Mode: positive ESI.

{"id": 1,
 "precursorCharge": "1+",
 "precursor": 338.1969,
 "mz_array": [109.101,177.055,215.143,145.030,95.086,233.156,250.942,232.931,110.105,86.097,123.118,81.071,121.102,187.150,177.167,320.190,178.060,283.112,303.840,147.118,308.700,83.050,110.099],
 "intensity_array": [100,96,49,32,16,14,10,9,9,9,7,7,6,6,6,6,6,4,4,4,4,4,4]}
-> Tentative composition C18H28NO5+. RT 3.7 min.
Peak formulas, by exact mass: 81.071 C6H9+ | 86.097 C5H12N+ | 95.086 C7H11+ | 109.101 C8H13+ | 123.118 C9H15+ | 177.055 C10H9O3+ | 215.143 C15H19O+

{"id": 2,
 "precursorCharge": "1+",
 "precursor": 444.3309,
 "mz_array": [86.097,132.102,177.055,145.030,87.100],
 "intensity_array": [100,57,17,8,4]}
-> Tentative composition C24H46NO6+. Class: Carboxylic acids and derivatives. RT 3.8 min.
Peak formulas, by exact mass: 86.097 C5H12N+ | 132.102 C6H14NO2+ | 177.055 C10H9O3+

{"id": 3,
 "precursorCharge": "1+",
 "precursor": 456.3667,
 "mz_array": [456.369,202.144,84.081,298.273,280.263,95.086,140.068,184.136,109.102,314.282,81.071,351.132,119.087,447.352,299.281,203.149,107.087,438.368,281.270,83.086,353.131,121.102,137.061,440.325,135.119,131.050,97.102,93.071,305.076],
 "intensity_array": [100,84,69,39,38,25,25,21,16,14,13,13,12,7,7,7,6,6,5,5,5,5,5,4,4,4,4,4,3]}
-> Candidate ion formulas, none certain: C26H50NO5+ 0.41. Low-mass fragments fit 137.061 C8H9O2+, 121.102 C9H13+, 119.087 C9H11+, 109.102 C8H13+, 107.087 C8H11+, 95.086 C7H11+, 84.081 C5H10N+, 83.086 C6H11+, 81.071 C6H9+. RT 5.0 min.

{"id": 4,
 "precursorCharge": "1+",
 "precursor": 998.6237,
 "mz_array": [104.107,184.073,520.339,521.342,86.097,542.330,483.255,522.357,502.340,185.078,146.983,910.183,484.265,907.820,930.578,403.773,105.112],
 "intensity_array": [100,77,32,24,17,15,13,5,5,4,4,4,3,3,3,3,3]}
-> Low-mass fragments fit 104.107 C5H14NO+, 86.097 C5H12N+. RT 5.1 min.

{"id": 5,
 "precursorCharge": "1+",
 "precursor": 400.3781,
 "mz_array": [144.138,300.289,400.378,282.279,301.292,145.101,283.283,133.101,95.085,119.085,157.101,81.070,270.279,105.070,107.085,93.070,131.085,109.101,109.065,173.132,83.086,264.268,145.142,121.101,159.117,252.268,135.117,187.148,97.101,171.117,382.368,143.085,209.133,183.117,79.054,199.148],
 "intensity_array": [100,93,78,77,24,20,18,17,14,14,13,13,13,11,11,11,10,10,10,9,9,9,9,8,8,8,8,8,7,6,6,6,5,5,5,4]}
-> Ion C24H50NO3+, likely [M+H]+ of C24H49NO3; structure open. RT 5.6 min.
Peak formulas, by exact mass: 79.054 C6H7+ | 81.070 C6H9+ | 83.086 C6H11+ | 93.070 C7H9+ | 95.085 C7H11+ | 97.101 C7H13+ | 105.070 C8H9+ | 107.085 C8H11+ | 109.065 C7H9O+ | 109.101 C8H13+ | 119.085 C9H11+ | 121.101 C9H13+ | 131.085 C10H11+ | 133.101 C10H13+ | 135.117 C10H15+ | 144.138 C8H18NO+ | 145.101 C11H13+ | 159.117 C12H15+ | 173.132 C13H17+ | 187.148 C14H19+ | 252.268 C17H34N+ | 270.279 C17H36NO+ | 282.279 C18H36NO+ | 300.289 C18H38NO2+ | 382.368 C24H48NO2+ (loss of H2O) | 400.378 C24H50NO3+ (precursor)

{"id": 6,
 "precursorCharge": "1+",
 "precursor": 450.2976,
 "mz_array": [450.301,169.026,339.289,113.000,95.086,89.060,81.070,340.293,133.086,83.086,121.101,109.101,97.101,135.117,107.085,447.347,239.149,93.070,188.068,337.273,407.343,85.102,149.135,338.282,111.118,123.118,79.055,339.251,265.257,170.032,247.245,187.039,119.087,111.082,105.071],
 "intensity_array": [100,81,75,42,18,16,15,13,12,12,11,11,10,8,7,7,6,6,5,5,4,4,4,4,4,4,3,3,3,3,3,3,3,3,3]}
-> Tentatively the lipid FA 18:2 amide of phenylalanine (C27H41NO3, [M+Na]+). Another ion of the same compound would help confirm this. RT 5.6 min.
Peak formulas, by exact mass: 79.055 C6H7+ | 81.070 C6H9+ | 83.086 C6H11+ | 85.102 C6H13+ | 93.070 C7H9+ | 95.086 C7H11+ | 97.101 C7H13+ | 107.085 C8H11+ | 109.101 C8H13+ | 111.118 C8H15+ | 121.101 C9H13+ | 135.117 C10H15+ | 169.026 C9H6NaO2+ | 188.068 C9H11NNaO2+ | 339.289 C21H39O3+ | 450.301 C27H41NNaO3+ (precursor)

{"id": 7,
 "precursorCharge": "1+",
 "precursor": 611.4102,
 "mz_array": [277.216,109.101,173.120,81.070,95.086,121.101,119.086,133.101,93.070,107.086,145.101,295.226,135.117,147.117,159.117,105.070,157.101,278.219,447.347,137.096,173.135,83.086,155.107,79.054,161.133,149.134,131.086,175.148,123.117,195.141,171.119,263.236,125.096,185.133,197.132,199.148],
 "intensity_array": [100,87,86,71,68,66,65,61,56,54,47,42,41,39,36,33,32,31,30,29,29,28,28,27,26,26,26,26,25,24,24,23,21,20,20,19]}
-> Low-mass fragments fit 161.133 C12H17+, 159.117 C12H15+, 157.101 C12H13+, 147.117 C11H15+, 145.101 C11H13+, 135.117 C10H15+, 133.101 C10H13+, 131.086 C10H11+, 123.117 C9H15+, 121.101 C9H13+, 119.086 C9H11+, 109.101 C8H13+, 107.086 C8H11+, 105.070 C8H9+, 95.086 C7H11+, 93.070 C7H9+, 83.086 C6H11+, 81.070 C6H9+, 79.054 C6H7+. RT 6.0 min.

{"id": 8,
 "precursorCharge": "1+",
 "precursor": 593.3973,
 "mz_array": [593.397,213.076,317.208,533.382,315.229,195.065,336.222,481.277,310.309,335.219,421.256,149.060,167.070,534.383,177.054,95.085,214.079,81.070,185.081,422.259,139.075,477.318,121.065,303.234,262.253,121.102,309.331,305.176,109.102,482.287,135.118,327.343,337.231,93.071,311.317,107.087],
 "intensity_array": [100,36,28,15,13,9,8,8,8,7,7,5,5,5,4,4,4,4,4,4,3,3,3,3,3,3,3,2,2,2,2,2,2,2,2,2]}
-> Low-mass fragments fit 121.065 C8H9O+, 109.102 C8H13+, 95.085 C7H11+, 93.071 C7H9+, 81.070 C6H9+. RT 6.1 min.

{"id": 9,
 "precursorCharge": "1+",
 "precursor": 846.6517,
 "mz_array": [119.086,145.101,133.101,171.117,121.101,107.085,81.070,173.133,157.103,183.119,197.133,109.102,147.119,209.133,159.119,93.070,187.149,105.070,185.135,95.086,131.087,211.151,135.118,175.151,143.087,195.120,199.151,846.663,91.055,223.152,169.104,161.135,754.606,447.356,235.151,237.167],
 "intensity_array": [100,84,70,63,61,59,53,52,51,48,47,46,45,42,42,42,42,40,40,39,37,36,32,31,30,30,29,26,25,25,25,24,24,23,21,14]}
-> Low-mass fragments fit 173.133 C13H17+, 171.117 C13H15+, 145.101 C11H13+, 133.101 C10H13+, 121.101 C9H13+, 119.086 C9H11+, 107.085 C8H11+, 105.070 C8H9+, 95.086 C7H11+, 93.070 C7H9+, 91.055 C7H7+, 81.070 C6H9+. RT 6.9 min.

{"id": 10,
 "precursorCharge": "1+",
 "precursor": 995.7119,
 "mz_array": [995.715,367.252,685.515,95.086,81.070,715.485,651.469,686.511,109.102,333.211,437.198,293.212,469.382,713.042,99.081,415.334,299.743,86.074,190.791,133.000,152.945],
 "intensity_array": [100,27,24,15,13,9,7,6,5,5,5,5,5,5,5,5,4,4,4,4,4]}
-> Low-mass fragments fit 109.102 C8H13+, 95.086 C7H11+, 81.070 C6H9+. RT 7.0 min.

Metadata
Sample origin: Zea mays with Bacillus subtilis
Instrument: Q-Exactive
Preparation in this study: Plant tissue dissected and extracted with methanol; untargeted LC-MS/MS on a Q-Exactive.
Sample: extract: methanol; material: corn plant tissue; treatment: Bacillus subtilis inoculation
Project: Corn-Bacillus Interaction V
Tags: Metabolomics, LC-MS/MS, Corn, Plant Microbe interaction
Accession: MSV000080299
